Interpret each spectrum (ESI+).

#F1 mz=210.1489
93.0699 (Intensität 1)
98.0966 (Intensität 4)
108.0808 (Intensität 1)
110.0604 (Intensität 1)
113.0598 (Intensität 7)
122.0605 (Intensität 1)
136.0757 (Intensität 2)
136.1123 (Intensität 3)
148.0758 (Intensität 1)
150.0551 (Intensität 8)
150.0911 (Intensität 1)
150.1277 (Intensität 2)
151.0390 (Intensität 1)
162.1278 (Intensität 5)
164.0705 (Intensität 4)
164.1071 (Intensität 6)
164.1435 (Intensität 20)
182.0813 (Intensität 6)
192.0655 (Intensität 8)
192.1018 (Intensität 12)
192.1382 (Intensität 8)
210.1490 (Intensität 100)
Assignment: C12H20NO2+; most likely C12H19NO2 as [M+H]+. No structure assigned. (p = 0.84). Observed at 159 s.
Peak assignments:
210.1490 C12H20NO2+ precursor
192.1382 C12H18NO+ loss of H2O
164.1435 C11H18N+ loss of CH2O2
164.1071 C10H14NO+ loss of C2H6O
162.1278 C11H16N+ loss of CH4O2
150.1277 C10H16N+ loss of C2H4O2
150.0911 C9H12NO+ loss of C3H8O
148.0758 C9H10NO+ loss of C3H10O
136.1123 C9H14N+ loss of C3H6O2
136.0757 C8H10NO+ loss of C4H10O
122.0605 C7H8NO+ loss of C5H12O
113.0598 C6H9O2+ loss of C6H11N
110.0604 C6H8NO+
108.0808 C7H10N+
98.0966 C6H12N+
93.0699 C7H9+

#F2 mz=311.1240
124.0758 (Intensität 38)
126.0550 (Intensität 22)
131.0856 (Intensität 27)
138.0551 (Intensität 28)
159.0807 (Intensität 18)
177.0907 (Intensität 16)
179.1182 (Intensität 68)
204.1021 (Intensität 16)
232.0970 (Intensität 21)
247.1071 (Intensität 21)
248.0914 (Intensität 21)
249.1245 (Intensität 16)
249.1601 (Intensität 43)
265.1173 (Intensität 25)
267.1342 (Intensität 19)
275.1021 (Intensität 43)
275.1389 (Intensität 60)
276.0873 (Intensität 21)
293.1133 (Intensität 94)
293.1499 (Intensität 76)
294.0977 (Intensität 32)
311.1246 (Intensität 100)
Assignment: C14H19N2O6+; most likely C14H18N2O6 as [M+H]+. No structure assigned. (p = 0.83). Observed at 160 s.
Peak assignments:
311.1246 C14H19N2O6+ precursor
294.0977 C14H16NO6+ loss of NH3
293.1133 C14H17N2O5+ loss of H2O
276.0873 C14H14NO5+ loss of H2O + NH3
275.1021 C14H15N2O4+ loss of 2 H2O
267.1342 C13H19N2O4+ loss of CO2
249.1245 C13H17N2O3+ loss of CH2O3
248.0914 C13H14NO4+ loss of CH5NO2
247.1071 C13H15N2O3+ loss of CH2O2 + H2O
232.0970 C13H14NO3+ loss of CH5NO3
204.1021 C12H14NO2+
179.1182 C10H15N2O+
177.0907 C11H13O2+
159.0807 C11H11O+
138.0551 C7H8NO2+
131.0856 C10H11+
126.0550 C6H8NO2+
124.0758 C7H10NO+
Ranked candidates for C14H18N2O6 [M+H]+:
8% NC(=O)CCC(NC(Cc1ccc(O)cc1)C(=O)O)C(=O)O
5% O=C(O)CCCCN=CC=C1C=C(C(=O)O)NC(C(=O)O)C1
87% none of these

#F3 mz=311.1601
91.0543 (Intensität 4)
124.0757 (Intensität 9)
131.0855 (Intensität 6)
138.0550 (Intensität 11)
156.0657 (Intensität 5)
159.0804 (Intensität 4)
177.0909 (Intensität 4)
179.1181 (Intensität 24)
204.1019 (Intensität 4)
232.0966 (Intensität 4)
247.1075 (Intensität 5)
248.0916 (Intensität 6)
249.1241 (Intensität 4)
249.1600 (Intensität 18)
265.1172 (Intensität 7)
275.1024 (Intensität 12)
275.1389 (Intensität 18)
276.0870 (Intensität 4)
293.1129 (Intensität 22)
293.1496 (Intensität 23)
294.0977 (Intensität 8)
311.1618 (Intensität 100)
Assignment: Best ion formula, uncertain: C15H23N2O5+. (p = 0.65). Observed at 161 s.
Peak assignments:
311.1618 C15H23N2O5+ precursor
293.1496 C15H21N2O4+ loss of H2O
275.1389 C15H19N2O3+ loss of 2 H2O
249.1600 C14H21N2O2+ loss of CH2O3
249.1241 C13H17N2O3+ loss of C2H6O2
248.0916 C13H14NO4+ loss of C2H9NO
247.1075 C13H15N2O3+ loss of C2H8O2
232.0966 C13H14NO3+ loss of C2H9NO2
204.1019 C12H14NO2+
179.1181 C10H15N2O+
177.0909 C11H13O2+
159.0804 C11H11O+
156.0657 C7H10NO3+
138.0550 C7H8NO2+
131.0855 C10H11+
124.0757 C7H10NO+
91.0543 C7H7+

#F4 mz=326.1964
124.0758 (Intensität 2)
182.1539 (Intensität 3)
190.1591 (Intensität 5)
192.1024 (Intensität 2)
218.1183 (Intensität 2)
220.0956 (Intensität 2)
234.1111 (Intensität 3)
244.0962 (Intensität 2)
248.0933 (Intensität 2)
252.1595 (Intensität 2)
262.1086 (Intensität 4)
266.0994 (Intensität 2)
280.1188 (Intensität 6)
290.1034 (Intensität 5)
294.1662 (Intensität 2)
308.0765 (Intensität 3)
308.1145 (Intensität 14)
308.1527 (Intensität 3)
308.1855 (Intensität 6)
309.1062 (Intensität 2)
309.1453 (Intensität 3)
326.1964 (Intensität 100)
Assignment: Reads as calcium adduct ion (CaC11H32N3O5+). (p = 0.65). Observed at 162 s.

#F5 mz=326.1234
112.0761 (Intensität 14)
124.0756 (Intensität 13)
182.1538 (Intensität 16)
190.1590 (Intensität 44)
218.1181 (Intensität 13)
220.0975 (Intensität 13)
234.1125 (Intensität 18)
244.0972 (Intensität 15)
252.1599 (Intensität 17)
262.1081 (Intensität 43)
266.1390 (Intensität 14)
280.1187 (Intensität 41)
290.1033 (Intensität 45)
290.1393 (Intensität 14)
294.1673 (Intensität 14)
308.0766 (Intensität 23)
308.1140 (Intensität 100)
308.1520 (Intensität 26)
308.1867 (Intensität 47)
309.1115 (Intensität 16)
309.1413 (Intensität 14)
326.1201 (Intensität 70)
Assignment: C15H20NO7+; most likely C15H19NO7 as [M+H]+. No structure assigned. (p = 0.89). Observed at 163 s.
Peak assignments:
326.1201 C15H20NO7+ precursor
308.1140 C15H18NO6+ loss of H2O
290.1033 C15H16NO5+ loss of 2 H2O
280.1187 C14H18NO5+ loss of CH2O2
262.1081 C14H16NO4+ loss of CH2O2 + H2O
244.0972 C14H14NO3+ loss of CH6O4
234.1125 C13H16NO3+ loss of C2H4O4
220.0975 C12H14NO3+
218.1181 C13H16NO2+
124.0756 C7H10NO+
112.0761 C6H10NO+

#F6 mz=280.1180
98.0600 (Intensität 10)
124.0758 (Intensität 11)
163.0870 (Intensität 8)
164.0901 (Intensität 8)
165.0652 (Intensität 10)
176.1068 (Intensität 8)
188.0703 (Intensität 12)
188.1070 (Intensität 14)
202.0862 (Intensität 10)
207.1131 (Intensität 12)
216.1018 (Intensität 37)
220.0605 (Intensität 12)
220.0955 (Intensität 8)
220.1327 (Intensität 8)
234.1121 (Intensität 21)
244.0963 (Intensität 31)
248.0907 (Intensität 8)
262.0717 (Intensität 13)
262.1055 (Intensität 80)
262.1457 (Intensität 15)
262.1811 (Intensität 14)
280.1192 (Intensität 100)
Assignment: The ion is C14H18NO5+. (p = 1.00). Observed at 163 s.
Peak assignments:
280.1192 C14H18NO5+ precursor
244.0963 C14H14NO3+ loss of 2 H2O
234.1121 C13H16NO3+ loss of CH2O2
220.0605 C11H10NO4+ loss of C3H8O
216.1018 C13H14NO2+ loss of CH2O2 + H2O
202.0862 C12H12NO2+ loss of C2H6O3
188.1070 C12H14NO+ loss of C2H4O4
188.0703 C11H10NO2+ loss of C3H8O3
176.1068 C11H14NO+
124.0758 C7H10NO+
98.0600 C5H8NO+

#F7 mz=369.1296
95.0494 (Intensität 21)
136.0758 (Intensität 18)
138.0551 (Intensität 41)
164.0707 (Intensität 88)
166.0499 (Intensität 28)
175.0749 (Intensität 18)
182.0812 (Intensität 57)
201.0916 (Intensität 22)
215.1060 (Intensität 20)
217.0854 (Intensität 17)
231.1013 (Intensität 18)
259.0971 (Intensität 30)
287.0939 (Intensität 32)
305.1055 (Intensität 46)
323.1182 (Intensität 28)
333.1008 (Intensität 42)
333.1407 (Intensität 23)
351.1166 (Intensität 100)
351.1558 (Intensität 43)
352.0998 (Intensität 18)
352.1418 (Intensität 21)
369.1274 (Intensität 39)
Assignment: The ion is C16H21N2O8+. This scan alone may not settle the call. (p = 0.92). Observed at 164 s.
Peak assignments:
369.1274 C16H21N2O8+ precursor
259.0971 C15H15O4+
231.1013 C14H15O3+
217.0854 C13H13O3+
215.1060 C14H15O2+
201.0916 C13H13O2+
182.0812 C9H12NO3+
175.0749 C11H11O2+
166.0499 C8H8NO3+
164.0707 C9H10NO2+
138.0551 C7H8NO2+
136.0758 C8H10NO+
95.0494 C6H7O+

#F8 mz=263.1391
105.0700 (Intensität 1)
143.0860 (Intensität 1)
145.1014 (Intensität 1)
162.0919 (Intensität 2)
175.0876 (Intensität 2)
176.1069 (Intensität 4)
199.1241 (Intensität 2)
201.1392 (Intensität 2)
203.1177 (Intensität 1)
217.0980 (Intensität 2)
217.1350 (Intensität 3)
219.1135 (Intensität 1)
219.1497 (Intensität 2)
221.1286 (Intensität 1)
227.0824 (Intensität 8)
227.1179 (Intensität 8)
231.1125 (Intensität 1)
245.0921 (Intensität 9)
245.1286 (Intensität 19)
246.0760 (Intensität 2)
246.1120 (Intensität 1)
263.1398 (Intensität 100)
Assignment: Best ion formula, uncertain: C14H19N2O3+. May be an in-source fragment. (p = 0.90). Observed at 165 s.
Peak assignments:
263.1398 C14H19N2O3+ precursor
246.1120 C14H16NO3+ loss of NH3
245.1286 C14H17N2O2+ loss of H2O
231.1125 C13H15N2O2+ loss of CH4O
227.1179 C14H15N2O+ loss of 2 H2O
221.1286 C12H17N2O2+ loss of C2H2O
219.1497 C13H19N2O+ loss of CO2
219.1135 C12H15N2O2+ loss of C2H4O
217.0980 C12H13N2O2+ loss of C2H6O
203.1177 C12H15N2O+ loss of C2H4O2
201.1392 C13H17N2+ loss of CH2O3
199.1241 C13H15N2+ loss of CH2O2 + H2O
176.1069 C11H14NO+ loss of C3H5NO2
175.0876 C10H11N2O+ loss of C4H8O2
162.0919 C10H12NO+
143.0860 C11H11+
105.0700 C8H9+

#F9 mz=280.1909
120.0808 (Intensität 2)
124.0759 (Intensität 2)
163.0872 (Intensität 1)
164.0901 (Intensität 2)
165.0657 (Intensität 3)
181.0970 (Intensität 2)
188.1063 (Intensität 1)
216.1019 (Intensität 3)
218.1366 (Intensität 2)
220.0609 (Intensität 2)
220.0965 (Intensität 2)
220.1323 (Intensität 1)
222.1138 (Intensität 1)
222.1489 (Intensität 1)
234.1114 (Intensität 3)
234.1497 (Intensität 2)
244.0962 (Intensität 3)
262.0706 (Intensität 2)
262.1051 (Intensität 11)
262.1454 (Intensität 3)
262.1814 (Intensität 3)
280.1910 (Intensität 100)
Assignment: Best ion formula, uncertain: C16H26NO3+. This scan alone may not settle the call. Observed at 165 s.

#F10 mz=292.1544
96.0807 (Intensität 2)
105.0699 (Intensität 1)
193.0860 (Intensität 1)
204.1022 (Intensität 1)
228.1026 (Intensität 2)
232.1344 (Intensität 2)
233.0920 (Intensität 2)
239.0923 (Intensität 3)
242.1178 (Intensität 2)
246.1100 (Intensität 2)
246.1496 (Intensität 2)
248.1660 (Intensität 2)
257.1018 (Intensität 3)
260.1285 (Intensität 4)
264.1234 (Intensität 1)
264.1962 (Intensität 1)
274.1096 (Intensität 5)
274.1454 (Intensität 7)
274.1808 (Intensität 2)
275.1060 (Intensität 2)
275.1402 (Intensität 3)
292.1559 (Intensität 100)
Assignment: The ion is C16H22NO4+. Observed at 166 s.

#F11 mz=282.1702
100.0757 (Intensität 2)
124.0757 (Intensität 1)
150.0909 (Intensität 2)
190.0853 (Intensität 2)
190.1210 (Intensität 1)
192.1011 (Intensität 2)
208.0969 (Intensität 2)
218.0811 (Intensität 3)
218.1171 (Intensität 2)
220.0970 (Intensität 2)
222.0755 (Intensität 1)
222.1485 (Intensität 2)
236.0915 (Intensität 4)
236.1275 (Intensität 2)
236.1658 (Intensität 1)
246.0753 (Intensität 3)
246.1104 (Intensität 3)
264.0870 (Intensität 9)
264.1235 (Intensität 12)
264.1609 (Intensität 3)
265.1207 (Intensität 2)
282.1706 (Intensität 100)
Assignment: C15H24NO4+; most likely C15H23NO4 as [M+H]+. No structure assigned. Observed at 167 s.

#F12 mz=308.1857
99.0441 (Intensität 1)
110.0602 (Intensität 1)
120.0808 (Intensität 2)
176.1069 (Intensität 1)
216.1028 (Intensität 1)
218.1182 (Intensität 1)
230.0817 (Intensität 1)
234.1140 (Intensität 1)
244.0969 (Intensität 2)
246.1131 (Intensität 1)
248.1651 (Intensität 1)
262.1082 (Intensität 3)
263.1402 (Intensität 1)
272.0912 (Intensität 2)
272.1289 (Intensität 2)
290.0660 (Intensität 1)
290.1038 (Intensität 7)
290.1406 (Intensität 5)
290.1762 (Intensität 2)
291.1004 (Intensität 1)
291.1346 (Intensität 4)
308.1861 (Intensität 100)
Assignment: Best ion formula, uncertain: C17H26NO4+. This scan alone may not settle the call. Observed at 167 s.

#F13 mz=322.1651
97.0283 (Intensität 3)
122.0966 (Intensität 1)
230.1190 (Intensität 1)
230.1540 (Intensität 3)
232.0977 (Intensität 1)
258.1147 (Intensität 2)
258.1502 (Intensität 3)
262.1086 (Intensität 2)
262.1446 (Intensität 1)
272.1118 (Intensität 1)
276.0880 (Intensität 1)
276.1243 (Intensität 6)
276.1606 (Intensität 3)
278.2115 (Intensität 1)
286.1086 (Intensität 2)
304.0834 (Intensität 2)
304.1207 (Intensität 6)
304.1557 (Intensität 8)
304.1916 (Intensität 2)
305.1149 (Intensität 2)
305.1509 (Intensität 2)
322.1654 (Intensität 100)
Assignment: C17H24NO5+; most likely C17H23NO5 as [M+H]+. No structure assigned. Observed at 168 s.

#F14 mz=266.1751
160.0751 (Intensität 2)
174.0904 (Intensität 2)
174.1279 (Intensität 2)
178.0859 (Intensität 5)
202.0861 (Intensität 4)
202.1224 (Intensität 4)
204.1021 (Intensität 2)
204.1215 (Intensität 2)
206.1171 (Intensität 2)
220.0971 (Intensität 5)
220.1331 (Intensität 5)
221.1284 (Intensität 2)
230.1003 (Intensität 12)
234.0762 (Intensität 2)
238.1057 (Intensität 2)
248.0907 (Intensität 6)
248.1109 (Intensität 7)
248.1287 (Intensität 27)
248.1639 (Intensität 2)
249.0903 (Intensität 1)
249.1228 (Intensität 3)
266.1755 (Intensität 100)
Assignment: Best ion formula, uncertain: C15H24NO3+. Observed at 169 s.

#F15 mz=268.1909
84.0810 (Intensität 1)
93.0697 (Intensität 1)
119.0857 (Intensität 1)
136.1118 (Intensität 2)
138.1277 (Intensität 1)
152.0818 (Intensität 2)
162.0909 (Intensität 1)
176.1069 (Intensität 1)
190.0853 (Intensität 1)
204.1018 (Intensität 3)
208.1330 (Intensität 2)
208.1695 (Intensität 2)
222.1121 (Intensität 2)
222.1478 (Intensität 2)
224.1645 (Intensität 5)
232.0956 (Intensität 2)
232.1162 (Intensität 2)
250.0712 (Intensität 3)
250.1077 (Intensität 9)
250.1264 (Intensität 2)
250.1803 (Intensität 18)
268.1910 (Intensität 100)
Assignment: The ion is C15H26NO3+. Observed at 170 s.

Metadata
Source given for the study: environmental samples
Instrument: Q Exactive
Preparation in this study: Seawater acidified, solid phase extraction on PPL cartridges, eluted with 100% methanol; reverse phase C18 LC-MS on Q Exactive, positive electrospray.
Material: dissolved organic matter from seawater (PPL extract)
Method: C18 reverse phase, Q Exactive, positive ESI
Extract: solid phase extraction (PPL), methanol
Study: Lab ETNP 2017 and 2018
